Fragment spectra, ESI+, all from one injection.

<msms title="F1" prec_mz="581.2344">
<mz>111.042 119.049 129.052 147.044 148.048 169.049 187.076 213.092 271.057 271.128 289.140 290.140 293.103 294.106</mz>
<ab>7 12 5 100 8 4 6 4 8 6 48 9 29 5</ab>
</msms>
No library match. No formula scored well. Elutes at 294 s.

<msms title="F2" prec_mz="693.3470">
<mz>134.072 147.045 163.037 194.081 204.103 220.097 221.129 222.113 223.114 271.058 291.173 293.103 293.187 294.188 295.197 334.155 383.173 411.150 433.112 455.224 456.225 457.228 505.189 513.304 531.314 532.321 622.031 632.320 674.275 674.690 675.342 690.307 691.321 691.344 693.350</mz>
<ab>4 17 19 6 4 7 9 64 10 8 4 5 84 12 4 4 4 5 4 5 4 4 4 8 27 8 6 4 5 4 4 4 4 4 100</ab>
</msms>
Likely O=C(C=Cc1ccc(O)c(O)c1)NCCCN(CCCCNCCCNC(=O)CCc1ccc(O)c(O)c1)C(=O)CCc1ccc(O)c(O)c1 (C37H48N4O9, [M+H]+). Class: Phenols. Elutes at 297 s.
Structure candidates for C37H48N4O9 [M+H]+, most likely first: O=C(C=Cc1ccc(O)c(O)c1)NCCCN(CCCCNCCCNC(=O)CCc1ccc(O)c(O)c1)C(=O)CCc1ccc(O)c(O)c1: 71%; something else: 29%

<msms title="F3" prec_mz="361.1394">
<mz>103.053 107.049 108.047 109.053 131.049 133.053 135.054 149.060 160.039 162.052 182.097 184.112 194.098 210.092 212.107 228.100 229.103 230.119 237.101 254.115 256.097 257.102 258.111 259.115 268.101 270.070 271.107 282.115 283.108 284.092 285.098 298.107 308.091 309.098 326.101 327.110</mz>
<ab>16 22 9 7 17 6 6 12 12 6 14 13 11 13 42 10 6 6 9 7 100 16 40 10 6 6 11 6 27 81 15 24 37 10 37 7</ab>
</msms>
C18H21N2O6+; most likely C18H20N2O6 as [M+H]+. No structure assigned. Elutes at 299 s.

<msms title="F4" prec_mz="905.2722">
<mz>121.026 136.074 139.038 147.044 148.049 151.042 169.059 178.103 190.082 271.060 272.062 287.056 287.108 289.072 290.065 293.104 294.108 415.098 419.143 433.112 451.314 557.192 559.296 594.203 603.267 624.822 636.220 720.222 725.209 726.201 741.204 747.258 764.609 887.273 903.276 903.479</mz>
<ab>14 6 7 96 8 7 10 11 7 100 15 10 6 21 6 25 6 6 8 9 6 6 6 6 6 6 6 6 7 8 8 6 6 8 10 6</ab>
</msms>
Tentative composition C42H49O22+. Elutes at 299 s.

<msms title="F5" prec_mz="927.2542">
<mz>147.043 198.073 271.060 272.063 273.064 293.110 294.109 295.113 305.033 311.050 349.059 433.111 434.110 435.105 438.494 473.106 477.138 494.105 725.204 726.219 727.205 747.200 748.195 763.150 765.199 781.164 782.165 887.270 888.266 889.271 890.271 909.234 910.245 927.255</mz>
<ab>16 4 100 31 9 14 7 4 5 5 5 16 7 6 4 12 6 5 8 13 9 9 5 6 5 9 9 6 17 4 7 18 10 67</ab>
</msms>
Tentative composition C42H48NaO22+. Another ion of the same compound would help confirm this. Elutes at 301 s.

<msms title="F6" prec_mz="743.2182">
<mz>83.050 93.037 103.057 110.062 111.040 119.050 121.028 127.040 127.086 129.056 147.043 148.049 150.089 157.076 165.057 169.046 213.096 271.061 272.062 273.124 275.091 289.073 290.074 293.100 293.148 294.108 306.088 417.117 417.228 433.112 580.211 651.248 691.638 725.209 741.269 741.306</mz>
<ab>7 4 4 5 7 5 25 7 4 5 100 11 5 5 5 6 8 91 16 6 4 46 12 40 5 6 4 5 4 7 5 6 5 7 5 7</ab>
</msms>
C36H39O17+; most likely C36H38O17 as [M+H]+. No structure assigned. Elutes at 307 s.

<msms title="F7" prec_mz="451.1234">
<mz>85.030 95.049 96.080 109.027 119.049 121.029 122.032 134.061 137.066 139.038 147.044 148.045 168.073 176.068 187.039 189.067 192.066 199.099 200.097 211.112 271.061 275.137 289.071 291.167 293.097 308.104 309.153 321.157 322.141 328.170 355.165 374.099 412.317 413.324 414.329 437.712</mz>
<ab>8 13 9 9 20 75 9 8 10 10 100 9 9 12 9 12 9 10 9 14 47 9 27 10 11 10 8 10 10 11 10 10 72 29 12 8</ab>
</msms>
Tentative composition C21H23O11+. Elutes at 308 s.

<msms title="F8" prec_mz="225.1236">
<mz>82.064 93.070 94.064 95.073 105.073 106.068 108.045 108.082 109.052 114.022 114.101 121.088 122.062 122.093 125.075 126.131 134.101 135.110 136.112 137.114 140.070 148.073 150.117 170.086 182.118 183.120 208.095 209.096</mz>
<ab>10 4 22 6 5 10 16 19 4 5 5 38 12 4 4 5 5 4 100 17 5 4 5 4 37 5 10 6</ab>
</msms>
C11H17N2O3+; most likely C11H16N2O3 as [M+H]+. No structure assigned. A better scan would help confirm this. Elutes at 310 s.
Structure candidates for C11H16N2O3 [M+H]+, most likely first: Butalbital, C=CCC1(CC(C)C)C(=O)NC(=O)NC1=O: 27%; Talbutal, C=CCC1(C(C)CC)C(=O)NC(=O)NC1=O: 7%; Vinbarbital, CCC=C(C)C1(CC)C(=O)NC(=O)NC1=O: 4%; something else: 62%

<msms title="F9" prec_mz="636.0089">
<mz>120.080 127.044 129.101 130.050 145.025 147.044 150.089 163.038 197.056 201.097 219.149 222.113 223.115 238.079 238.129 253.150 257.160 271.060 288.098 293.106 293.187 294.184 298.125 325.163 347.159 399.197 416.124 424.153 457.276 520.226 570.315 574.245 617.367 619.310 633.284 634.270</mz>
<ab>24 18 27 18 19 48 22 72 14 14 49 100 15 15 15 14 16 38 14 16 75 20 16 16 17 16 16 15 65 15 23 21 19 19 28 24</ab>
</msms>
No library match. No formula scored well. Low-mass fragments fit 130.050 C5H8NO3+, 120.080 C8H10N+. Often a marker: 120.080 (phenylalanine immonium); isomers are possible. Elutes at 310 s.

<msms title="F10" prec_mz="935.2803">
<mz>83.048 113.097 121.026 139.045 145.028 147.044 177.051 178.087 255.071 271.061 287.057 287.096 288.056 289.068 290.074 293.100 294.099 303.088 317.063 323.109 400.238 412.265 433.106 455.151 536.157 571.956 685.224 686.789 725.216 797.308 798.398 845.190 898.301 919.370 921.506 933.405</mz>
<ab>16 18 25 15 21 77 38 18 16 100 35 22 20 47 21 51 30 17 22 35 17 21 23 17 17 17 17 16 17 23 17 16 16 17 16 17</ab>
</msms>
Tentative composition C43H51O23+. Elutes at 313 s.
Structure candidates for C43H50O23 [M+H]+, most likely first: COc1cc(C=CC(=O)OCC2OC(OC3C(OC4=Cc5c(cc(O)cc5OC5OC(CO)C(O)C(O)C5O)OC4c4ccc(O)cc4)OC(CO)C(O)C3O)C(O)C(O)C2O)ccc1O: 13%; COc1cc(C=CC(=O)OCC2OC(OC3=Cc4c(cc(O)cc4OC4OC(CO)C(O)C(O)C4O)OC3c3ccc(O)cc3)C(OC3OC(CO)C(O)C(O)C3O)C(O)C2O)ccc1O: 5%; COc1cc(C=CC(=O)OCC2OC(OC3C(OC4=C(c5ccc(O)cc5)OC5C=C(O)C=C(OC6OC(CO)C(O)C(O)C6O)C5=C4)OC(CO)C(O)C3O)C(O)C(O)C2O)ccc1O: 5%; COc1cc(C2Oc3cc(O)cc(OC4OC(CO)C(O)C(O)C4O)c3C=C2OC2OC(COC(=O)C=Cc3ccc(O)cc3)C(O)C(O)C2OC2OC(CO)C(O)C(O)C2O)ccc1O: 4%; COc1cc(C2Oc3cc(O)cc(OC4OC(CO)C(O)C(O)C4O)c3C=C2OC2OC(COC3OC(C)C(OC(=O)C=Cc4ccc(O)cc4)C(O)C3O)C(O)C(O)C2O)cc(O)c1O: 4%; something else: 69%

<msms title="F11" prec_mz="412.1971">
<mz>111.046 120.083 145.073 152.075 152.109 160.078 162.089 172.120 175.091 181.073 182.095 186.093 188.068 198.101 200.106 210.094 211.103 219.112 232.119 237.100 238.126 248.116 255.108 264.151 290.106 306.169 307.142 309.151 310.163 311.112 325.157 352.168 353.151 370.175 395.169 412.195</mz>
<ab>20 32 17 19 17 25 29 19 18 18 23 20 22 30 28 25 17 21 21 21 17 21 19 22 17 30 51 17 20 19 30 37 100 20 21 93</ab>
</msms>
C21H26N5O4+; most likely C21H25N5O4 as [M+H]+. No structure assigned. Class: Carboxylic acids and derivatives. A better scan would help confirm this. Elutes at 314 s.

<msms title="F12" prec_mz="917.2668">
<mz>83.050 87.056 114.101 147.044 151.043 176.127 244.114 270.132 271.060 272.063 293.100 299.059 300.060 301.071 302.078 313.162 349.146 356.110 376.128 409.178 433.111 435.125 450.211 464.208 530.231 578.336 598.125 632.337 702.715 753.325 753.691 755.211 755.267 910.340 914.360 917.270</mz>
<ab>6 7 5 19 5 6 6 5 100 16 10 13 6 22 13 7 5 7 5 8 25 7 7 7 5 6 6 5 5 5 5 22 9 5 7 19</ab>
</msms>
Tentative composition C43H49O22+. Elutes at 317 s.

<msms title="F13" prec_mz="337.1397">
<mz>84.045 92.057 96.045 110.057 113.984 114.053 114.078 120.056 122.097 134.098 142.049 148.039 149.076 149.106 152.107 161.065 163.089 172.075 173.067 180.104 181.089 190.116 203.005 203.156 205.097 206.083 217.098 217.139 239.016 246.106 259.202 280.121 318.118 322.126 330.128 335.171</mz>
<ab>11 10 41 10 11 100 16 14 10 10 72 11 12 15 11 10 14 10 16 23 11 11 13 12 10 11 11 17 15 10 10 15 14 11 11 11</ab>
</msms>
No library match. No formula scored well. Precursor loses C5H8O4 to 205.097. Low-mass fragments fit 142.049 C6H8NO3+, 134.098 C9H12N+, 122.097 C8H12N+, 84.045 C4H6NO+. Elutes at 320 s.

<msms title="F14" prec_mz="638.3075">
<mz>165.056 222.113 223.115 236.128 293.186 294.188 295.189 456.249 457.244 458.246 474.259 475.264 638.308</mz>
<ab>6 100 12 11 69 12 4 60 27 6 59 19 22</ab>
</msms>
Tentatively O=C(CCc1ccc(O)c(O)c1)NCCCCN(CCCNC(=O)CCc1ccc(O)c(O)c1)C(=O)CCc1ccc(O)c(O)c1 (C34H43N3O9, [M+H]+). Class: Phenols. Elutes at 321 s.
Structure candidates for C34H43N3O9 [M+H]+, most likely first: O=C(CCc1ccc(O)c(O)c1)NCCCCN(CCCNC(=O)CCc1ccc(O)c(O)c1)C(=O)CCc1ccc(O)c(O)c1: 58%; something else: 42%

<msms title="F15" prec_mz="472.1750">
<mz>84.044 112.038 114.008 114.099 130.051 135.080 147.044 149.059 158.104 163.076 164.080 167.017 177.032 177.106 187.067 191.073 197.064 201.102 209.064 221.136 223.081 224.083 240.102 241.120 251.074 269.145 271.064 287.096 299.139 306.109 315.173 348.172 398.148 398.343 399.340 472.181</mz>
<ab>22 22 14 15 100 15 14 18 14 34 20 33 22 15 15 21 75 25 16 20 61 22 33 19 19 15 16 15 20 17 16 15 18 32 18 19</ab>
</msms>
C20H30N3O8S+; most likely C20H29N3O8S as [M+H]+. No structure assigned. Class: Carboxylic acids and derivatives. A better scan would help confirm this. Elutes at 323 s.
Structure candidates for C20H29N3O8S [M+H]+, most likely first: CC(C)(C)c1cc(O)c(SCC(NC(=O)CCC(N)C(=O)O)C(=O)NCC(=O)O)cc1O: 10%; something else: 90%

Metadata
Species: Solanum tuberosum
Instrument: maXis Impact
Study design: Metabolites of potato tubers were profiled by C18 LC-MS/MS in positive mode. Six potato types with white, red or purple flesh were compared after six processing methods (raw, baked, fried, chipped, microwaved, steamed), with three replicates each.
Sample: treatment: Chips; method: C18 reversed-phase, positive polarity, maXis Impact; strain: Mountain Rose; flesh color: Red; material: potato tuber
Study: Potato Metabolites - C18-LC-MS/MS - Positive Polarity
